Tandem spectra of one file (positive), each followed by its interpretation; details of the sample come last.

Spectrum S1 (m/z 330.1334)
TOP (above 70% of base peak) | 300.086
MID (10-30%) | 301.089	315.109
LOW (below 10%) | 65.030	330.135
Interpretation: No formula scored well. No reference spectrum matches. It comes off at 4.2 min.

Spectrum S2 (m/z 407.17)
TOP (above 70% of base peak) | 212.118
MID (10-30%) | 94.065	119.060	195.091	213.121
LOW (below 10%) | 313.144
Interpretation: By mass alone: 119.060 C7H7N2+, 94.065 C6H8N+. No formula scored well. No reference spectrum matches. It comes off at 4.2 min.

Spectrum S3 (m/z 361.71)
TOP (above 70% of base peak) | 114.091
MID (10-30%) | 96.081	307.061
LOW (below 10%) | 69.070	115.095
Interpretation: By mass alone: 114.091 C6H12NO+, 96.081 C6H10N+, 69.070 C5H9+. No formula scored well. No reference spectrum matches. It comes off at 4.2 min.

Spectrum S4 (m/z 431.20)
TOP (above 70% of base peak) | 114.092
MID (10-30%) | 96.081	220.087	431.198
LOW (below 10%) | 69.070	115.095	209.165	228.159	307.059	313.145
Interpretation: By mass alone: 114.092 C6H12NO+, 96.081 C6H10N+, 69.070 C5H9+. No formula scored well. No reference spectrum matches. It comes off at 4.3 min.

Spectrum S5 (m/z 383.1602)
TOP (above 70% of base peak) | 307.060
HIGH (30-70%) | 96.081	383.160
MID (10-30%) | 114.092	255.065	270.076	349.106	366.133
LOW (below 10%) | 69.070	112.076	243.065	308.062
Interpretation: By mass alone: 114.092 C6H12NO+, 112.076 C6H10NO+, 96.081 C6H10N+, 69.070 C5H9+. No formula scored well. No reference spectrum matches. It comes off at 4.3 min.

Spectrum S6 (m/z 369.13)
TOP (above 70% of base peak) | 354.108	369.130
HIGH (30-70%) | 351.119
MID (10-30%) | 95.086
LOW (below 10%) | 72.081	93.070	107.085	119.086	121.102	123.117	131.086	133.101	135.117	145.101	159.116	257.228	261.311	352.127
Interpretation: By mass alone: 145.101 C11H13+, 131.086 C10H11+, 123.117 C9H15+, 107.085 C8H11+, 95.086 C7H11+, 93.070 C7H9+, 72.081 C4H10N+. No formula scored well. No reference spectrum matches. It comes off at 4.4 min.

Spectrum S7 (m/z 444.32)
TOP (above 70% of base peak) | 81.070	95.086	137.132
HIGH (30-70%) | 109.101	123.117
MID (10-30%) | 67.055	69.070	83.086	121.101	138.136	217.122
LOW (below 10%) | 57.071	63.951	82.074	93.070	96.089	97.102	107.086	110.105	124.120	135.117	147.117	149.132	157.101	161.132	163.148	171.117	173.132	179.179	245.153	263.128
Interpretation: By mass alone: 173.132 C13H17+, 171.117 C13H15+, 161.132 C12H17+, 149.132 C11H17+, 147.117 C11H15+, 137.132 C10H17+, 123.117 C9H15+, 109.101 C8H13+, 107.086 C8H11+, 95.086 C7H11+, 83.086 C6H11+, 81.070 C6H9+, 69.070 C5H9+, 67.055 C5H7+, 57.071 C4H9+. No formula scored well. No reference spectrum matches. It comes off at 4.5 min.

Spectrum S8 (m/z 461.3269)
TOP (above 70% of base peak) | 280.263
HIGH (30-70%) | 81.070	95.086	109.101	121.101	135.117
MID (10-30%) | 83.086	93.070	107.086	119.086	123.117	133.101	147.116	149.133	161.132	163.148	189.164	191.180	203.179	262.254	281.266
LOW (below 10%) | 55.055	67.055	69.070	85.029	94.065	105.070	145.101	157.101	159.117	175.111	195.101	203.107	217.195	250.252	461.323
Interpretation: By mass alone: 163.148 C12H19+, 161.132 C12H17+, 159.117 C12H15+, 149.133 C11H17+, 145.101 C11H13+, 123.117 C9H15+, 119.086 C9H11+, 109.101 C8H13+, 107.086 C8H11+, 105.070 C8H9+, 95.086 C7H11+, 94.065 C6H8N+, 93.070 C7H9+, 85.029 C4H5O2+, 83.086 C6H11+, 81.070 C6H9+, 69.070 C5H9+, 67.055 C5H7+, 55.055 C4H7+. No formula scored well. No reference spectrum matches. It comes off at 4.5 min.

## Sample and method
Species: Euphorbiaceae
MS platform: Q-Exactive Plus
Preparation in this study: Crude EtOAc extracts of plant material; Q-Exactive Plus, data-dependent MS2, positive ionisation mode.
Method: Q-Exactive Plus, ddMS2, positive mode
Setting: New Caledonia
Material: plant crude extract
Extract: ethyl acetate
Dataset: New Caledonian Euphorbiaceae part1
